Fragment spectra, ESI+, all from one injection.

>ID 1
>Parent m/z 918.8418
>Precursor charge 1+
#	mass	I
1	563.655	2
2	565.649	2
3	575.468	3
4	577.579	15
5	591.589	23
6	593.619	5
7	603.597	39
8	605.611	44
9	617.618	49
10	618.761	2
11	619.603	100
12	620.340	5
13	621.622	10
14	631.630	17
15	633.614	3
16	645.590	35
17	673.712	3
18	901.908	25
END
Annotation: Best ion formula, uncertain: C58H112NO6+. This scan alone may not settle the call. Eluted at 4307 s.

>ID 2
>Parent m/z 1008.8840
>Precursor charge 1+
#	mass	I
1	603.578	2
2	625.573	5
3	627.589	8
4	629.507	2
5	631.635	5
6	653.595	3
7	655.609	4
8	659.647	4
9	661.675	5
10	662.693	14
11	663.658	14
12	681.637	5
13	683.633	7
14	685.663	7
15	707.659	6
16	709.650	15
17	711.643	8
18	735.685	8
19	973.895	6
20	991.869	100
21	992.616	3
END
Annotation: Best ion formula, uncertain: C65H118NO6+. Eluted at 4309 s.

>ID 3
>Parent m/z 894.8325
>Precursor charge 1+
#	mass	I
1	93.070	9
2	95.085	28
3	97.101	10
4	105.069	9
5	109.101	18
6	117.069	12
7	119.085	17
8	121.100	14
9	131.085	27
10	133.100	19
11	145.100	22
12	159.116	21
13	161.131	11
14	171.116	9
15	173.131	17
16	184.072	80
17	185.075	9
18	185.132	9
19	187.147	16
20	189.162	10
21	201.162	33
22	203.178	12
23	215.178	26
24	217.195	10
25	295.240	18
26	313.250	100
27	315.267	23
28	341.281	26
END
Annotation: Low-mass fragments fit 173.131 C13H17+, 171.116 C13H15+, 161.131 C12H17+, 159.116 C12H15+, 145.100 C11H13+, 133.100 C10H13+, 131.085 C10H11+, 121.100 C9H13+, 119.085 C9H11+, 117.069 C9H9+, 109.101 C8H13+, 105.069 C8H9+, 97.101 C7H13+, 95.085 C7H11+, 93.070 C7H9+. Eluted at 4312 s.

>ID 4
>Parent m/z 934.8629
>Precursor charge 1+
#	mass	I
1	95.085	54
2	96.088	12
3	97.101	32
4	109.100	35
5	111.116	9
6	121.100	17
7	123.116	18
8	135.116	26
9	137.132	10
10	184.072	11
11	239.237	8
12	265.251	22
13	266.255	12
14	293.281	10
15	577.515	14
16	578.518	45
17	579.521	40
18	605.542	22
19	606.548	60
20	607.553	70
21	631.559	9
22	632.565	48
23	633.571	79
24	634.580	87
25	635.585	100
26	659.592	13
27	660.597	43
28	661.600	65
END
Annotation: Low-mass fragments fit 137.132 C10H17+, 135.116 C10H15+, 123.116 C9H15+, 121.100 C9H13+, 111.116 C8H15+, 109.100 C8H13+, 97.101 C7H13+, 95.085 C7H11+. Eluted at 4325 s.

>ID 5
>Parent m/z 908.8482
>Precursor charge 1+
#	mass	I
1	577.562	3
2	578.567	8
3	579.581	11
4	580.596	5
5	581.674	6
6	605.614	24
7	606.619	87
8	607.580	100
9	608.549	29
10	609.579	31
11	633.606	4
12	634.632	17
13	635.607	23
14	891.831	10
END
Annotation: Best ion formula, uncertain: C57H112NO6+. What was isolated is the M+2 isotope of that ion. Eluted at 4325 s.

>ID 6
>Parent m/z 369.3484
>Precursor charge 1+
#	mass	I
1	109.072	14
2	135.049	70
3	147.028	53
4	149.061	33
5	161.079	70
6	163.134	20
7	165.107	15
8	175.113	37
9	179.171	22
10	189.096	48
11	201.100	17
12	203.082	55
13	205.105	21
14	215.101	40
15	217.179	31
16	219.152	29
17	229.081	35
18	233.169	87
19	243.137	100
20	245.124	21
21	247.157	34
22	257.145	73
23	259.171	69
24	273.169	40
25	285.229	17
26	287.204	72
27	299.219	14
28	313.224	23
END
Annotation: Ion formula C27H45+; adduct and structure open. This scan alone may not settle the call. Much of the strong signal is not assigned to this ion. Eluted at 4335 s.

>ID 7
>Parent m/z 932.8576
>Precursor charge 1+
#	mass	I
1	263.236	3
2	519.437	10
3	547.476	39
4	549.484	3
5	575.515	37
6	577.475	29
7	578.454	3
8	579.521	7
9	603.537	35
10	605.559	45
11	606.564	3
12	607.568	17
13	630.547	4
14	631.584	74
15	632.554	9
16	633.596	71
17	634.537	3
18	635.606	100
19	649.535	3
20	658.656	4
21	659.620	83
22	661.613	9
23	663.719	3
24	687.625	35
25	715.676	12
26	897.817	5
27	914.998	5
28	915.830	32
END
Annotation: Ion formula C59H114NO6+; adduct and structure open. Eluted at 4348 s.

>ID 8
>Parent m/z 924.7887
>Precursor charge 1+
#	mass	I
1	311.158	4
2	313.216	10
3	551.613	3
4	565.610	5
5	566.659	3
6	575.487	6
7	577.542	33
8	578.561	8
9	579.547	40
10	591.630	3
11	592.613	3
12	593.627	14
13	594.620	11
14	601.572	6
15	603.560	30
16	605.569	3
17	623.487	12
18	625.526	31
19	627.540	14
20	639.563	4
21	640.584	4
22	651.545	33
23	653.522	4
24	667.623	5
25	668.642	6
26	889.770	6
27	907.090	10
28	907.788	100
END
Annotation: Best ion formula, uncertain: C59H106NO6+. This scan alone may not settle the call. Eluted at 4350 s.

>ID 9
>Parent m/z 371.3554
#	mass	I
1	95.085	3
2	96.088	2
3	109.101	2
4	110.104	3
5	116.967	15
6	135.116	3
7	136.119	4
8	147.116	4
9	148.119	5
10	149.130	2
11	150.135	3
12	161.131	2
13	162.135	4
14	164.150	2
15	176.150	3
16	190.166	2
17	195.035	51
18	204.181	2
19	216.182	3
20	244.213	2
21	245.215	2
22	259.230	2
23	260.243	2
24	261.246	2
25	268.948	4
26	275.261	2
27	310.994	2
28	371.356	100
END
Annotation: Low-mass fragments fit 147.116 C11H15+, 135.116 C10H15+, 95.085 C7H11+. Eluted at 4360 s.

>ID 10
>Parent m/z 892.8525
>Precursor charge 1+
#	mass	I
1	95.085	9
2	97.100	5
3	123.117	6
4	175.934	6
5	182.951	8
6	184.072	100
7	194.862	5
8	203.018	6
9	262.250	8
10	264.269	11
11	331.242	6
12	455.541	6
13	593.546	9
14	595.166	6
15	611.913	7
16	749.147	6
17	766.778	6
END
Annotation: Low-mass fragments fit 123.117 C9H15+, 97.100 C7H13+, 95.085 C7H11+. Eluted at 4366 s.

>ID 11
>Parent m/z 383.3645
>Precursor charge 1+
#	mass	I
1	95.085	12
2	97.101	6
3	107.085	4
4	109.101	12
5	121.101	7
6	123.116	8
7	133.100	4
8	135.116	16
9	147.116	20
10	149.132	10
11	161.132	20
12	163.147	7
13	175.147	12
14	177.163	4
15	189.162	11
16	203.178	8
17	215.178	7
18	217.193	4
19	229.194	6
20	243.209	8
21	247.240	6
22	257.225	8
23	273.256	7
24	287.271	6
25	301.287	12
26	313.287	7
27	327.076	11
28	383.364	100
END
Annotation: Ion formula C28H47+; adduct and structure open. Class: Steroids and steroid derivatives. (p = 1.00). Eluted at 4386 s.
Peak formulas, by exact mass: 383.364: precursor; 313.287: C23H37+ (loss of C5H10); 301.287: C22H37+ (loss of C6H10); 287.271: C21H35+ (loss of C7H12); 273.256: C20H33+; 257.225: C19H29+; 247.240: C18H31+; 243.209: C18H27+; 229.194: C17H25+; 217.193: C16H25+; 215.178: C16H23+; 203.178: C15H23+; 189.162: C14H21+; 177.163: C13H21+; 175.147: C13H19+; 163.147: C12H19+; 161.132: C12H17+; 149.132: C11H17+; 147.116: C11H15+; 135.116: C10H15+; 133.100: C10H13+; 123.116: C9H15+; 121.101: C9H13+; 109.101: C8H13+; 107.085: C8H11+; 97.101: C7H13+; 95.085: C7H11+
Structure candidates, most likely first: Campesterol, CC(C)C(C)CCC(C)C1CCC2C3CC=C4CC(O)CCC4(C)C3CCC12C as [M+H-H2O]+ (30%); 6alpha-hydroxycampestanol, CC(C)C(C)CCC(C)C1CCC2C3CC(O)C4CC(O)CCC4(C)C3CCC12C as [M+H-2H2O]+ (4%); none of these (66%)

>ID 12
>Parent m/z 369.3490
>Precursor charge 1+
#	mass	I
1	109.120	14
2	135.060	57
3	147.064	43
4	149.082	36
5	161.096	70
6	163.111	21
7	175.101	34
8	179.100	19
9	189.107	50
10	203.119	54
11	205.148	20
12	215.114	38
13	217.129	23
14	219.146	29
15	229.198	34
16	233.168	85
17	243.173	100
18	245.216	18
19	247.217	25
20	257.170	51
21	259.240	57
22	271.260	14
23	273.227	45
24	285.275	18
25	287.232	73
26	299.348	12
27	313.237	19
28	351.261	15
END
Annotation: Ion formula C27H45+; adduct and structure open. This scan alone may not settle the call. Much of the strong signal is not assigned to this ion. Eluted at 4396 s.

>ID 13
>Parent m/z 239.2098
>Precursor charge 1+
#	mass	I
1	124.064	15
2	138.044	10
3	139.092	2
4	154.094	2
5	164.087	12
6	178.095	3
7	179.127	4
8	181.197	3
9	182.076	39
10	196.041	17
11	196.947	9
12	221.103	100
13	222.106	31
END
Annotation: Ion formula C14H27N2O+; adduct and structure open. This scan alone may not settle the call. Much of the strong signal is not assigned to this ion. Eluted at 4397 s.

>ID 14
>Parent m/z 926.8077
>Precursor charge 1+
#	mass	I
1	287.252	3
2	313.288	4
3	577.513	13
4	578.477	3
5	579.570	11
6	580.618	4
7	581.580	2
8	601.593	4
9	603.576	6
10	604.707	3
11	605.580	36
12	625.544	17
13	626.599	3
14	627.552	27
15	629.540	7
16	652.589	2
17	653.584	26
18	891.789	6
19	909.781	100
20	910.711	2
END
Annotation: Best ion formula, uncertain: C59H108NO6+. Eluted at 4407 s.
Peak formulas, by exact mass: 909.781: C59H105O6+ (loss of NH3); 653.584: C44H77O3+; 627.552: C38H75O6+

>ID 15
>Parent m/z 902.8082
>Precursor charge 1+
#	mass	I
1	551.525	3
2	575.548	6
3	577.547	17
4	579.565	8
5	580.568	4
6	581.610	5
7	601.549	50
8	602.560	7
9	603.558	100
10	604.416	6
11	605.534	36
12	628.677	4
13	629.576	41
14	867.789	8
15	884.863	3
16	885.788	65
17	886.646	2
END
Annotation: Ion formula C57H108NO6+; adduct and structure open. Eluted at 4408 s.

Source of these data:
Species: Mus musculus
Method: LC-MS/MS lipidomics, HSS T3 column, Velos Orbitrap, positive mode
Strain: C57BL/6J
Material: lung
Project: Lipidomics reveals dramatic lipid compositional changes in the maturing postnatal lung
